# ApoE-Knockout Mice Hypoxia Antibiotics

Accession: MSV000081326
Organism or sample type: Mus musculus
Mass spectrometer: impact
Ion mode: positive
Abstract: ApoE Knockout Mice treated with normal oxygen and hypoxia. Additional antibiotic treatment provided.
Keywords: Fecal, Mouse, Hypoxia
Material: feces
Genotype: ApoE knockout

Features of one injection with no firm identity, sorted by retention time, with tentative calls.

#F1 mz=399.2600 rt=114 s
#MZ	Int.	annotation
84.0437	19	C4H6NO+
107.0528	12
110.0706	37	C5H8N3+
114.0369	13
120.0802	22	C8H10N+
126.0543	14	C6H8NO2+
131.0678	13
136.0758	22	C8H10NO+
137.0718	14
141.1043	12
143.1161	31
155.0402	13
156.0795	12	C11H10N+
159.0902	16	C10H11N2+
160.0433	20
163.1056	19
169.0643	13	C12H9O+
173.0798	14	C8H13O4+
178.1292	18
183.1151	13	C14H15+
197.1296	19
199.1760	14
201.0606	19	C6H9N4O4+
206.1247	12
213.1253	21
215.1413	21
216.1385	15	C14H18NO+
221.1079	15
227.1060	15
229.1552	100	C11H21N2O3+
230.1586	12
239.1699	12	C8H23N4O4+
241.1130	14
243.1039	25
255.1428	20	C11H19N4O3+
286.1750	13	C13H24N3O4+
ID: C19H35N4O5+; most likely C19H34N4O5 as [M+H]+. No structure assigned. This scan alone may not settle the call. Confidence 0.91.
Chance of each structure for C19H34N4O5 [M+H]+: CCC(C)C(NC(=O)C1CCCN1C(=O)C(NC(=O)C(C)N)C(C)C)C(=O)O: 0.18; CCC(C)C(NC(=O)C1CCCN1C(=O)C(NC(=O)CN)C(C)CC)C(=O)O (in silico): 0.03; CCC(C)C(NC(=O)C1CCCN1C(=O)C(CC(C)C)NC(=O)CN)C(=O)O (in silico): 0.03; other: 0.76

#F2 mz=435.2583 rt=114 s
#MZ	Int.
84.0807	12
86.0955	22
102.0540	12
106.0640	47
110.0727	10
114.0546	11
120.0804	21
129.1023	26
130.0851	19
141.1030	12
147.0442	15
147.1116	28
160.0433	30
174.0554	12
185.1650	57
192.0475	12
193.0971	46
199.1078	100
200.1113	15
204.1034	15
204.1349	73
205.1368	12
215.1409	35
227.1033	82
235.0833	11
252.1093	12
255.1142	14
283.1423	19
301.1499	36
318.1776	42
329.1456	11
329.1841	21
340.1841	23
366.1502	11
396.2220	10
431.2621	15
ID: Fragments with one fitting formula: 147.1116 C6H15N2O2+, 129.1023 C6H13N2O+, 120.0804 C8H10N+, 114.0546 C5H8NO2+, 102.0540 C4H8NO2+, 86.0955 C5H12N+, 84.0807 C5H10N+. No confident formula. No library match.

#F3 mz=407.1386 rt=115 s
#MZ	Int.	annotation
106.0648	100	C7H8N+
107.0668	5
110.0732	2
113.9998	6	C4H4NOS+
114.0376	7	C5H8NS+
116.0697	3
120.0826	4
128.0550	3
143.1191	2
146.0598	2
147.0714	2
157.0789	2
159.0897	4
160.0429	15	C6H10NO2S+
162.0417	3
163.0258	3
163.0869	41	C9H11N2O+
164.0540	4	C5H10NO5+
164.0907	4
173.0744	2
174.0541	11	C10H8NO2+
189.0679	3
191.0814	2
192.0484	6
201.0649	2
203.0805	3
226.1319	2
231.0770	2
259.0689	3
ID: Tentatively CNC(=O)NC(C(=O)NC1C(=O)N2C1SC(C)(C)C2C(=O)O)c1ccccc1 or a related isomer (C18H22N4O5S, [M+H]+). Class: Peptidomimetics. Confidence 0.52.
Chance of each structure for C18H22N4O5S [M+H]+: CC1(C)SC2C(NC(=O)C(NC(=O)CN)c3ccccc3)C(=O)N2C1C(=O)O: 0.30; CNC(=O)NC(C(=O)NC1C(=O)N2C1SC(C)(C)C2C(=O)O)c1ccccc1: 0.11; other: 0.59

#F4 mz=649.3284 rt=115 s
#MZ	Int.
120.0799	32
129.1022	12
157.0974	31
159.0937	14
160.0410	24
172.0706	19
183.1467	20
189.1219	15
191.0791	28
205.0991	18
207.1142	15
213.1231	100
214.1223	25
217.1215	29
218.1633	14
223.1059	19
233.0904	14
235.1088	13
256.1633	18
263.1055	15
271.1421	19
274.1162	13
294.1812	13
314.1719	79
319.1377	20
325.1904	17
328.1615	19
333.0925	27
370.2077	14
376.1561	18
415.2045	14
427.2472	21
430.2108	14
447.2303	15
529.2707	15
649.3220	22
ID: Fragments with one fitting formula: 172.0706 C6H10N3O3+, 129.1022 C6H13N2O+, 120.0799 C8H10N+. No confident formula. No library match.

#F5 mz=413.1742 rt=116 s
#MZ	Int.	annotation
120.0807	5	C8H10N+
127.0857	6	C6H11N2O+
134.0598	17	C8H8NO+
137.0829	3
146.0585	4
161.0838	6
162.0913	49	C10H12NO+
163.0951	5
174.0924	35
175.0964	5
176.0742	3
176.1066	6	C11H14NO+
178.0856	6	C10H12NO2+
184.0736	5
186.0920	5	C12H12NO+
188.1069	17	C12H14NO+
189.1147	13	C12H15NO+•
190.0871	7
190.1232	28	C12H16NO+
191.1273	4
194.0576	3
201.1152	18	C13H15NO+•
202.1232	60	C13H16NO+
203.0936	3
203.1261	10
204.1041	16	C9H18NO2S+
204.1385	60	C13H18NO+
205.1418	8
214.1225	12	C14H16NO+
215.1273	3
217.1122	3
220.1349	8	C10H22NO2S+
232.1335	82	C14H18NO2+
233.1363	10
250.1445	100	C14H20NO3+
251.1458	11
ID: Best ion formula, uncertain: C19H29N2O6S+. This scan alone may not settle the call. Confidence 0.73.

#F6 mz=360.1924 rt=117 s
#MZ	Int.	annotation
102.0522	9
103.0551	11
104.0529	9
109.0998	11	C8H13+
110.0699	16	C5H8N3+
110.0963	10	C7H12N+
114.0370	12
116.0705	24	C5H10NO2+
120.0798	100	C8H10N+
121.1056	8
129.1009	12	C6H13N2O+
130.0855	13	C6H12NO2+
131.0520	9
141.1012	12	C7H13N2O+
146.0616	16
148.0646	10
159.0917	14	C10H11N2+
166.0621	10
169.1350	11
170.0589	12	C11H8NO+
173.1308	15	C13H17+
178.0862	12	C10H12NO2+
181.1018	10	C14H13+
186.0881	9
187.0887	21
188.0728	9
200.1455	9
201.1266	12	C14H17O+
213.1244	52	C13H15N3+•
214.1286	8
215.1147	10
215.1408	9
217.1348	54
243.0861	8
263.1406	8
270.1071	8
ID: Best ion formula, uncertain: C19H26N3O4+. This scan alone may not settle the call. Confidence 0.68.
Chance of each structure for C19H25N3O4 [M+H]+: Phe-Pro-Pro, NC(Cc1ccccc1)C(=O)N1CCCC1C(=O)N1CCCC1C(=O)O: 0.15; Pro-Phe-Pro, O=C(NC(Cc1ccccc1)C(=O)N1CCCC1C(=O)O)C1CCCN1: 0.03; other: 0.82

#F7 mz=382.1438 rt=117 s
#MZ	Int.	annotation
91.0529	11	C7H7+
106.0649	100	C7H8N+
110.0711	13	C5H8N3+
114.0365	36	C5H8NS+
118.0646	38	C8H8N+
127.0498	29	C5H7N2O2+
141.0500	9	C2H9N2O5+
145.0752	13	C9H9N2+
146.0596	21	C9H8NO+
160.0430	81	C6H10NO2S+
172.0435	10
173.0708	57	C10H9N2O+
178.0866	94	C10H12NO2+
185.0705	17	C11H9N2O+
186.0586	16	C8H12NO2S+
187.0538	45
200.0373	24	C8H10NO3S+
201.0665	62	C11H9N2O2+
202.0685	9
206.0826	15	C8H16NO3S+
213.0659	33	C12H9N2O2+
216.0662	22	C12H10NO3+
217.0657	17	C11H11N3S+•
218.0288	9
219.0769	23	C11H11N2O3+
231.0552	9
233.0926	33	C12H13N2O3+
241.0609	13
244.0784	10	C14H14NOS+
247.0751	24	C9H15N2O4S+
257.1280	11	C15H17N2O2+
259.0726	40	C10H15N2O4S+
285.1233	25	C16H17N2O3+ loss of CH7NO2S
287.0855	16	C15H15N2O2S+ loss of C2H9NO3
320.0938	11	C16H18NO4S+ loss of CH6N2O
333.0888	29	C16H17N2O4S+ loss of CH7NO
ID: C17H24N3O5S+; most likely C17H23N3O5S as [M+H]+. No structure assigned. This scan alone may not settle the call. Confidence 0.80.

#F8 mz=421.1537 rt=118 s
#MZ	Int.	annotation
84.0804	2
106.0647	100	C7H8N+
107.0669	7
114.0000	5	C4H4NOS+
114.0373	4	C5H8NS+
118.0647	2
123.0802	3
132.0800	2
146.0602	3
160.0432	19	C6H10NO2S+
164.0545	5	C5H10NO5+
165.0629	2
174.0553	18	C10H8NO2+
175.0587	4
177.1022	26	C10H13N2O+
178.1030	2
187.0807	3
189.0682	2
189.1198	2
192.0483	21
205.0971	3
211.0705	4	C9H11N2O4+
218.0275	3
235.0816	3
254.1579	3
259.0915	2
305.0950	2
350.1165	6	C16H20N3O4S+ loss of C3H5NO
ID: Tentatively CC(N)C(=O)NC(C(=O)NC1C(=O)N2C1SC(C)(C)C2C(=O)O)c1ccccc1 or a related isomer (C19H24N4O5S, [M+H]+). Confidence 0.62.
Chance of each structure for C19H24N4O5S [M+H]+: CC(N)C(=O)NC(C(=O)NC1C(=O)N2C1SC(C)(C)C2C(=O)O)c1ccccc1: 0.62; other: 0.38

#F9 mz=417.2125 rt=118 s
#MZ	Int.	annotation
86.0965	10	C5H12N+
101.0696	14	C4H9N2O+
106.0642	100	C7H8N+
110.0689	20
114.0357	13
116.0708	15	C5H10NO2+
120.0798	36	C8H10N+
121.0828	11
127.0864	62	C6H11N2O+
128.0621	10	C10H8+•
136.0774	10
143.1172	13	C7H15N2O+
155.0816	53	C7H11N2O2+
156.0773	14
159.0901	17	C10H11N2+
160.0435	43
164.0521	10
165.0672	10
174.0542	16	C10H8NO2+
177.1031	40
178.1339	10	C10H16N3+
192.0495	20
197.1285	13	C10H17N2O2+
201.1254	10
215.1402	16	C13H17N3+•
217.1324	11	C13H17N2O+
221.0911	11	C11H13N2O3+
235.1498	10
240.0915	10	C19H12+•
267.0782	13
284.1362	10
295.1391	11	C13H19N4O4+
325.1828	10
333.0915	11
350.1211	14
362.1778	11
ID: C21H29N4O5+; most likely C21H28N4O5 as [M+H]+. No structure assigned. This scan alone may not settle the call. Confidence 0.74.
Chance of each structure for C21H28N4O5 [M+H]+: NCC(=O)N1CCCC1C(=O)NC(Cc1ccccc1)C(=O)N1CCCC1C(=O)O (in silico): 0.07; NC(Cc1ccccc1)C(=O)N1CCCC1C(=O)NCC(=O)N1CCCC1C(=O)O: 0.06; other: 0.87

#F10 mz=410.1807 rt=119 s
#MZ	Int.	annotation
145.0897	2
172.0764	4	C11H10NO+
173.0833	10	C11H11NO+•
186.0909	8	C12H12NO+
187.0985	3
188.1066	11	C12H14NO+
201.1154	100	C13H15NO+•
202.1193	17
216.1387	70	C14H18NO+
217.1413	10
234.1505	3
ID: Best ion formula, uncertain: C20H28NO8+. This scan alone may not settle the call. Confidence 0.71.

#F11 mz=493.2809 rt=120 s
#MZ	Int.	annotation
98.0958	11	C6H12N+
100.0739	8
110.0724	8
112.1123	11	C7H14N+
116.0692	8
119.0497	11	C8H7O+
120.0557	10	C6H6N3+
120.0814	23	C8H10N+
136.0754	12	C8H10NO+
155.1182	34	C8H15N2O+
174.0559	9
183.1132	13	C9H15N2O2+
199.1082	24	C9H15N2O3+
213.1235	12	C10H17N2O3+
214.1913	11	C11H24N3O+
217.1345	17
227.1029	25	C10H15N2O4+
229.1171	15	C10H17N2O4+
229.1548	21	C11H21N2O3+
229.2027	25	C11H25N4O+
251.0701	33	C16H11O3+
253.0872	11	C19H11N+•
255.1111	14	C15H15N2O2+
256.0987	8
265.0860	100	C17H13O3+
266.0900	22
284.0888	11	C14H12N4O3+•
322.1424	10	C20H20NO3+
344.1797	18
348.1249	8
348.1611	8
450.2409	10
464.2531	10	C27H34N3O4+ loss of CH3N
465.2562	10
476.2548	8	C28H34N3O4+ loss of NH3
493.2800	81	precursor
ID: C28H37N4O4+; most likely C28H36N4O4 as [M+H]+. No structure assigned. This scan alone may not settle the call. Confidence 0.85.
Chance of each structure for C28H36N4O4 [M+H]+: O=C1C2c3cc(ccc3OC2c2ccc(O)cc2)C2CC(O)=NCCCN1CCCCNCCCN2: 0.22; O=C1CC2NCCCNCCCCN(CCCN1)C(=O)C=Cc1ccc(O)c(c1)Oc1ccc2cc1: 0.12; O=C1CC2NCCCNCCCCN(CCCN1)C(=O)C1c3c(cccc32)OC1c1ccc(O)cc1: 0.12; other: 0.54

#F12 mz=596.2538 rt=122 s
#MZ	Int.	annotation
126.0220	21	C2H8NO3S+
145.1012	2
159.1175	5
173.1322	2
185.1330	3
199.1486	7	C15H19+
208.0644	18	C7H14NO4S+
209.1334	9
211.1483	3
213.1643	6	C16H21+
225.1640	4
227.1436	17	C16H19O+
227.1797	5	C17H23+
228.1470	3
229.1581	3
241.1592	3
241.1951	4
243.1745	2
295.2061	2
295.2422	3
319.2417	18	C24H31+
320.2453	5
335.2367	8	C24H31O+
336.2398	3
337.2523	49	C24H33O+
338.2554	11
352.1573	3
353.2465	3
460.2501	6	C22H38NO9+
461.2544	2
462.2667	100
463.2697	25
464.2684	7
478.2605	8	C22H40NO10+
479.2642	3
480.2755	7
ID: Tentatively 3-Sulfocholyltaurine, CC(CCC(=O)NCCS(=O)(=O)O)C1CCC2C3C(O)CC4CC(OS(=O)(=O)O)CCC4(C)C3CC(O)C12C or a related isomer (C26H45NO10S2, [M+H]+). Confidence 0.52.
Chance of each structure for C26H45NO10S2 [M+H]+: 3-Sulfocholyltaurine, CC(CCC(=O)NCCS(=O)(=O)O)C1CCC2C3C(O)CC4CC(OS(=O)(=O)O)CCC4(C)C3CC(O)C12C: 0.40; CC(CCC(=O)NCCS(=O)(=O)O)C1CCC2C3C(OS(=O)(=O)O)CC4CC(O)CCC4(C)C3CC(O)C12C: 0.13; CC(CCC(=O)NCCS(=O)(=O)O)C1CCC2C3C(OS(=O)(=O)O)C(O)C4CC(O)CCC4(C)C3CCC12C: 0.06; other: 0.41

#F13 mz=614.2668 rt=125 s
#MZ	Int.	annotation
126.0212	10	C2H8NO3S+
159.1170	2
199.1490	3
208.0643	8	C7H14NO4S+
209.1319	5	C16H17+
213.1637	3
227.1434	10	C16H19O+
227.1788	3
228.1456	2
241.1951	2
295.2063	2
319.2418	13	C24H31+
320.2450	3
337.2519	43	C24H33O+
338.2544	10
352.1560	2
462.2663	100
463.2689	32
464.2673	11	C22H42NO7S+
480.2761	14	C22H42NO10+
481.2798	4
498.2860	5	C22H44NO11+
536.2335	3
ID: Best ion formula, uncertain: C26H48NO11S2+. Another ion of the same compound would help confirm this. Confidence 0.84.

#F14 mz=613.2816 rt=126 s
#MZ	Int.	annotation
126.0205	12
135.1165	2
145.1027	2
147.1144	2
159.1161	4	C12H15+
161.1334	3
199.1477	3
208.0643	13	C7H14NO4S+
209.1317	9
211.1428	3
213.1647	5
225.1638	2
227.1423	13	C16H19O+
227.1799	5	C17H23+
229.1613	5	C13H25OS+
241.1590	3
241.1928	3
248.0957	4
295.2394	2
319.2411	13
320.2440	4
337.2507	45
338.2539	8
339.2594	5
352.1561	5
366.1702	2
462.2667	100
463.2689	31
464.2695	9
480.2750	24
481.2817	8	C23H45O8S+
498.2850	5
499.2914	2
518.2208	2
536.2350	4
ID: Tentatively 3-Sulfocholyltaurine, CC(CCC(=O)NCCS(=O)(=O)O)C1CCC2C3C(O)CC4CC(OS(=O)(=O)O)CCC4(C)C3CC(O)C12C or a related isomer (C26H45NO10S2, [M+NH4]+). Confidence 0.52.
Chance of each structure for C26H45NO10S2 [M+NH4]+: 3-Sulfocholyltaurine, CC(CCC(=O)NCCS(=O)(=O)O)C1CCC2C3C(O)CC4CC(OS(=O)(=O)O)CCC4(C)C3CC(O)C12C: 0.28; CC(CCC(=O)NCCS(=O)(=O)O)C1CCC2C3C(OS(=O)(=O)O)CC4CC(O)CCC4(C)C3CC(O)C12C: 0.14; CC(CCC(=O)NCCS(=O)(=O)O)C1CCC2C3C(O)CC4CC(O)CCC4(C)C3CC(OS(=O)(=O)O)C12C (in silico): 0.03; other: 0.55

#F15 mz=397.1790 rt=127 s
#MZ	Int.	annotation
137.0835	3
148.0757	16	C9H10NO+
150.0897	5
162.0919	2
163.0994	4
164.1071	3
176.1068	14	C11H14NO+
177.1114	2
188.1068	3
190.1235	4
192.1009	6	C11H14NO2+
192.1381	22	C12H18NO+
193.1418	4
201.1151	3
204.1024	3
206.1523	2
216.1392	22
217.1408	4
234.1491	100	C14H20NO2+
235.1519	10
ID: Best ion formula, uncertain: C19H29N2O5S+. Confidence 0.56.
